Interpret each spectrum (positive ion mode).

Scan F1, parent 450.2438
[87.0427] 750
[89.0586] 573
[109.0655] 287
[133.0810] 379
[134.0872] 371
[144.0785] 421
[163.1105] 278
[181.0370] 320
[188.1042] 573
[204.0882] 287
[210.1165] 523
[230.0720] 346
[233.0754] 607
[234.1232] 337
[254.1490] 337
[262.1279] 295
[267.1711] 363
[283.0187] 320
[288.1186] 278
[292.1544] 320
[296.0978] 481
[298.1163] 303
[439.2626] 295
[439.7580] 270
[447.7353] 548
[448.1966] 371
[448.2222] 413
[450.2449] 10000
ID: Best ion formula, uncertain: C22H37NNaO7+. Another ion of the same compound would help confirm this. Elutes at 191 s.

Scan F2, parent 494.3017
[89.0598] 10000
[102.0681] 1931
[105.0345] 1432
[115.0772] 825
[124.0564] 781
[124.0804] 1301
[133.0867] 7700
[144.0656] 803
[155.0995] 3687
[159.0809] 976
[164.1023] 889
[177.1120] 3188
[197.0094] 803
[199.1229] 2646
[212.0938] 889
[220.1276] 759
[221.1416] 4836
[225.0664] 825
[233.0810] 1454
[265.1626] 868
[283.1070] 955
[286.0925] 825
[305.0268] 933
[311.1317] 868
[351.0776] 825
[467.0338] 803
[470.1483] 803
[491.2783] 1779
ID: By mass alone: 144.0656 C6H10NO3+, 133.0867 C6H13O3+, 89.0598 C4H9O2+. Elutes at 198 s.

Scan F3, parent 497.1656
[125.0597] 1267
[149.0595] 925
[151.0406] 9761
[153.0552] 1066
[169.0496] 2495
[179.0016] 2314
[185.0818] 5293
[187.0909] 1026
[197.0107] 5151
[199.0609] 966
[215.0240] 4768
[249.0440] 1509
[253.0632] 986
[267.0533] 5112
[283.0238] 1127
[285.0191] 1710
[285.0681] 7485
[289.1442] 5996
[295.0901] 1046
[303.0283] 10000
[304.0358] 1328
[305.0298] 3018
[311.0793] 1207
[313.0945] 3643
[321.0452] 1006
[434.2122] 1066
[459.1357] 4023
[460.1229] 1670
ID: Composition C23H29O12+; not identified further. This scan alone may not settle the call. Some main peaks are unassigned, so the spectrum may be mixed. Elutes at 191 s.

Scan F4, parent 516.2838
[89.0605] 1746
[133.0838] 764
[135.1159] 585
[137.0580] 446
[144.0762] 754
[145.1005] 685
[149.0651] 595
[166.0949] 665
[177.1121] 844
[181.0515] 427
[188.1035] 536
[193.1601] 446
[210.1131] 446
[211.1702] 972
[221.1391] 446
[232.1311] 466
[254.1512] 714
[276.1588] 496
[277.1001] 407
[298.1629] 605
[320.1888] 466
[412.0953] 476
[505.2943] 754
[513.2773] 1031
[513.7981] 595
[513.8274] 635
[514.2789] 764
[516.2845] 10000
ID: By mass alone: 145.1005 C11H13+, 144.0762 C5H10N3O2+, 135.1159 C10H15+, 89.0605 C4H9O2+. Elutes at 198 s.

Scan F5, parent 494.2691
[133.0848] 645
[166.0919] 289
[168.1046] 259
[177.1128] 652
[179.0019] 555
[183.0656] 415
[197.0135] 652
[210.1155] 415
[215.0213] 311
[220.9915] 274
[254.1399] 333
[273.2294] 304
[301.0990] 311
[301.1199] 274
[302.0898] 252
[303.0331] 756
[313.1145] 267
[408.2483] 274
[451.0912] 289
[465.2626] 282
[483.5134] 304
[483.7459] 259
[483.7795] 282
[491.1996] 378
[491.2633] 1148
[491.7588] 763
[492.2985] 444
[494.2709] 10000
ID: Best ion formula, uncertain: C24H41NNaO8+. Another ion of the same compound would help confirm this. Elutes at 196 s.

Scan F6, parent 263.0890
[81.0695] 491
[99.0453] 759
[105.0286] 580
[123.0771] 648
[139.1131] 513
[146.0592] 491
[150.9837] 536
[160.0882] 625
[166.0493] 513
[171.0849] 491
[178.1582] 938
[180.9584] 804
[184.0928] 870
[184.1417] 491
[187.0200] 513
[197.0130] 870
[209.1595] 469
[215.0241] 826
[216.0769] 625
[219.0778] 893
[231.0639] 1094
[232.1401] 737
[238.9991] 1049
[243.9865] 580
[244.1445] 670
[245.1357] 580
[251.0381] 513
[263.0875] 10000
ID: Best ion formula, uncertain: C12H16NaO5+. This scan alone may not settle the call. Elutes at 196 s.

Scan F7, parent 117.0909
[75.0437] 1482 C3H7O2+ loss of C3H6
[76.0444] 113
[76.9348] 177
[81.0704] 136 C6H9+ loss of 2 H2O
[83.0464] 154
[87.0423] 807
[88.0278] 122
[89.0599] 2805 C4H9O2+ loss of C2H4
[90.0622] 199
[101.0649] 91
[107.0728] 145
[117.0909] 10000 C6H13O2+ precursor
ID: Likely formula C6H12O2 ([M+H]+, ion C6H13O2+). This scan alone may not settle the call. Estimated probability 0.92. Elutes at 197 s.
Ranked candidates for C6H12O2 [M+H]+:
hexanoate, CCCCCC(=O)O, p=21%
2-Methylvaleric Acid, CCCC(C)C(=O)O, p=10%
ethyl butanoate, CCCC(=O)OCC, p=10%
Methyl pentanoate, CCCCC(=O)OC, p=8%
2-ethylbutyric acid, CCC(CC)C(=O)O, p=6%
none of these, p=45%

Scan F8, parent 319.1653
[105.0327] 1318 C7H5O+
[107.0480] 1079
[130.0648] 887 C9H8N+
[136.0772] 1127
[148.0752] 10000 C9H10NO+
[149.0796] 935
[151.0599] 1103
[166.0864] 8008 C9H12NO2+
[176.0700] 2903 C10H10NO2+
[183.2021] 887
[194.0808] 6187 C10H12NO3+
[197.1334] 887
[200.0771] 1007
[213.0913] 1055 C14H13O2+
[214.0859] 1534 C13H12NO2+
[239.0585] 935
[246.1633] 1079
[259.1489] 1318
[263.1737] 911 C15H23N2O2+ loss of C2O2
[272.9930] 959
[273.1612] 3933
[285.0624] 935
[291.1635] 1031
[301.1577] 8203
[302.0924] 1318
[302.1558] 2302
[303.1637] 1079
[319.1660] 6211 C17H23N2O4+ precursor
ID: Likely formula C17H22N2O4 ([M+H]+, ion C17H23N2O4+). Estimated probability 0.89. Elutes at 192 s.
Ranked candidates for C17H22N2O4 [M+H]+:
CCc1c(Cc2[nH]c(C(=O)O)c(C)c2CC)[nH]c(C(=O)O)c1C, p=10%
none of these, p=90%

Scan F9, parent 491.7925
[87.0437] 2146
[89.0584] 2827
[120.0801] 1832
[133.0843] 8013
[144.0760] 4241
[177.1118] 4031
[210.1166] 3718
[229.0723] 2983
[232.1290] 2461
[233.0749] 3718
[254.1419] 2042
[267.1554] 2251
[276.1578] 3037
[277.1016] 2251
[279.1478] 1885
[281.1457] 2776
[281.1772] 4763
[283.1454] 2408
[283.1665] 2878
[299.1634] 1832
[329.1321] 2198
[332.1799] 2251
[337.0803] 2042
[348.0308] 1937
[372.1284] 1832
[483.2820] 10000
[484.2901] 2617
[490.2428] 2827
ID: By mass alone: 144.0760 C5H10N3O2+, 120.0801 C8H10N+, 87.0437 C4H7O2+. Elutes at 196 s.

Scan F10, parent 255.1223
[105.0355] 1362
[121.0960] 610
[125.0972] 549
[133.0836] 427
[135.0844] 1179
[142.1217] 651
[147.9539] 427
[149.0588] 10000 C9H9O2+
[150.0599] 1138
[158.9334] 752
[169.0857] 874 C9H13O3+ loss of C4H6O2
[172.9326] 447
[179.0583] 508
[192.1051] 691
[199.0690] 508
[201.0606] 427
[202.1098] 468
[206.0929] 691
[208.1352] 488
[218.9839] 630
[227.1049] 630
[229.0362] 447
[231.0448] 915
[232.0673] 610
[235.0732] 813
[243.1057] 712
[247.0311] 468
[253.0809] 671
ID: Likely formula C13H18O5 ([M+H]+, ion C13H19O5+). This scan alone may not settle the call. Estimated probability 0.75. Elutes at 199 s.
Ranked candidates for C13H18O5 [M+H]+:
2-[2-(2-hydroxyethoxy)ethoxy]ethyl benzoate, O=C(OCCOCCOCCO)c1ccccc1, p=21%
CCOC1OC=C(C(=O)OC)C2CC=C(CO)C12, p=3%
none of these, p=76%

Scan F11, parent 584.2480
[106.0280] 471 C6H4NO+
[107.0494] 2729 C7H7O+
[109.0278] 914 C6H5O2+
[124.0385] 5044 C6H6NO2+
[125.0426] 786
[127.0390] 486 C6H7O3+
[133.0623] 643 C7H10NaO+
[179.0081] 529
[184.0790] 685
[191.0738] 743
[196.1044] 471
[250.0704] 928
[256.1737] 486 C9H23N5NaO2+
[267.1561] 1328
[268.0805] 10000
[269.0841] 2656
[271.0585] 743
[277.1001] 629 C22H13+
[286.0934] 3030
[337.1070] 872
[339.1121] 671 C22H15N2O2+
[373.1341] 886
[375.1825] 500
[399.0756] 486
[470.1570] 814
[484.9315] 500
[581.2979] 586
[584.2487] 6987 C30H35N5NaO6+ precursor
ID: Best ion formula, uncertain: C30H35N5NaO6+. Estimated probability 0.67. Elutes at 199 s.

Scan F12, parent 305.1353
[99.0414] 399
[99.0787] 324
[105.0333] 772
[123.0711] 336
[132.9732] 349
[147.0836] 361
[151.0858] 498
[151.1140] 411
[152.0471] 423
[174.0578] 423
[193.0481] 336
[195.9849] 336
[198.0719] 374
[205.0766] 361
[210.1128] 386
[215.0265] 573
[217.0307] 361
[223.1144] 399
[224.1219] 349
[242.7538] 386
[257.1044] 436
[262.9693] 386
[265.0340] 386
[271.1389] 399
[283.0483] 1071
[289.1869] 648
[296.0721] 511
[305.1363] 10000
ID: Best ion formula, uncertain: C15H22NaO5+. This scan alone may not settle the call. Elutes at 197 s.

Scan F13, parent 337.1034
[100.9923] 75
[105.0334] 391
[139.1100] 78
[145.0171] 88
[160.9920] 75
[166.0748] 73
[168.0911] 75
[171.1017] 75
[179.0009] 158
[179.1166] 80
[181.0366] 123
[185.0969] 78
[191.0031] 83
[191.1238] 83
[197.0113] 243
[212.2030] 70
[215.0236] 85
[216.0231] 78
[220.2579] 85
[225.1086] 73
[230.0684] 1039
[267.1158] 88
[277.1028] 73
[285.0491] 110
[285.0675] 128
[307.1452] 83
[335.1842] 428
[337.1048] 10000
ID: Best ion formula, uncertain: C18H18NaO5+. This scan alone may not settle the call. Elutes at 193 s.

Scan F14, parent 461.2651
[89.0590] 5288
[99.0488] 492
[102.0674] 875
[116.0982] 540
[117.0745] 456
[133.0880] 5122
[134.0893] 959
[144.0772] 684
[166.0938] 2482
[177.1111] 1439
[188.1051] 1355
[205.0865] 432 C12H13O3+
[210.0792] 480
[210.1140] 659
[221.1282] 612 C12H17N2O2+
[232.1418] 444
[233.0762] 2242 C8H13N2O6+
[249.1073] 564 C9H17N2O6+
[251.1289] 684
[251.1611] 10000 C10H23N2O5+
[252.1641] 1451
[253.1437] 504 C14H21O4+
[254.1451] 959
[265.1622] 635
[349.1929] 480
[374.1684] 492
[459.1591] 671
[459.2426] 444
ID: Best ion formula, uncertain: C25H37N2O6+. This scan alone may not settle the call. Estimated probability 0.78. Elutes at 193 s.

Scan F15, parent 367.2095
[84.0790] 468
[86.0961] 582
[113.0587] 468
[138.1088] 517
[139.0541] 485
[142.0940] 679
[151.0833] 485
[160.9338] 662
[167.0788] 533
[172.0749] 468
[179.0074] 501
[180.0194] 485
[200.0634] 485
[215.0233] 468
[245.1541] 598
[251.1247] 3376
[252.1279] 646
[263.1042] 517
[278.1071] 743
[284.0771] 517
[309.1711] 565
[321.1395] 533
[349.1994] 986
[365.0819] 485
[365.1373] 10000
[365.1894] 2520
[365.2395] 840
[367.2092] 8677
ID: Best ion formula, uncertain: C18H32NaO6+. This scan alone may not settle the call. Elutes at 195 s.

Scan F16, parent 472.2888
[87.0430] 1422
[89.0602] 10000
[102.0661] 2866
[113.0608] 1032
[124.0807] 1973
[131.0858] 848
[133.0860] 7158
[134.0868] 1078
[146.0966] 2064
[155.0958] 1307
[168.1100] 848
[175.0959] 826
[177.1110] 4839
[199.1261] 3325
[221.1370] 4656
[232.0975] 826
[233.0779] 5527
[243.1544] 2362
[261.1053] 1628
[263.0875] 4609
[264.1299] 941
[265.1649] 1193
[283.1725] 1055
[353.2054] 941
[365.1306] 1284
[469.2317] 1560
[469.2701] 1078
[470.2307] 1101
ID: Composition C24H42NO8+; not identified further. This scan alone may not settle the call. Elutes at 196 s.

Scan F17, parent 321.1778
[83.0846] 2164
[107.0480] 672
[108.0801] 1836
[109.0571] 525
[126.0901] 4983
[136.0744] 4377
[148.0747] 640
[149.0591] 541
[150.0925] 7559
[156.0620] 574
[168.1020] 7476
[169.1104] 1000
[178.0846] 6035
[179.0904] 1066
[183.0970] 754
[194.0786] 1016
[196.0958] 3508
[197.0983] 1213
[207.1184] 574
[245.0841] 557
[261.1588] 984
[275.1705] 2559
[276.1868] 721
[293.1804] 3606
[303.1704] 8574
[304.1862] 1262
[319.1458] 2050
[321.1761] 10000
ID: By mass alone: 108.0801 C7H10N+, 83.0846 C6H11+. Elutes at 199 s.

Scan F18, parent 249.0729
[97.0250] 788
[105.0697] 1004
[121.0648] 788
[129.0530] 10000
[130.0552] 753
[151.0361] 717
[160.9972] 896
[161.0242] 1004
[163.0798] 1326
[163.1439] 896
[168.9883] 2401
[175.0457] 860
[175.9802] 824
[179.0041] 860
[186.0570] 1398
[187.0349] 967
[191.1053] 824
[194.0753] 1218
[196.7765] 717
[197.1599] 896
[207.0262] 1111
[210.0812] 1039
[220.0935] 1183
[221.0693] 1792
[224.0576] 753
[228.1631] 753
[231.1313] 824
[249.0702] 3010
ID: Mass differences fit C3H6 to 207.0262. By mass alone: 121.0648 C8H9O+, 105.0697 C8H9+. Elutes at 199 s.

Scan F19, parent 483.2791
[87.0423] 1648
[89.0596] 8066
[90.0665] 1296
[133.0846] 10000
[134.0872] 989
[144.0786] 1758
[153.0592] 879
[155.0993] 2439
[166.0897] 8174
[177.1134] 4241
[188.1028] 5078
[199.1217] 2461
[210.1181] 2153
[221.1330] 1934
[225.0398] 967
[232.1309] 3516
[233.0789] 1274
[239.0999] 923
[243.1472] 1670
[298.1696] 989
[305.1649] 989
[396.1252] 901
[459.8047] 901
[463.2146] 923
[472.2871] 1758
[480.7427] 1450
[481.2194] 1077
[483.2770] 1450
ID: By mass alone: 89.0596 C4H9O2+. Elutes at 196 s.

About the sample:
Source: Homo sapiens
Mass spectrometer: maXis
Study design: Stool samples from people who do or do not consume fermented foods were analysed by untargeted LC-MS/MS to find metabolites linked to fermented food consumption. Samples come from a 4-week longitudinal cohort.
Run details: material: feces
Dataset: Danone fermentation study
Tags: fecal, fermentation, fermented foods
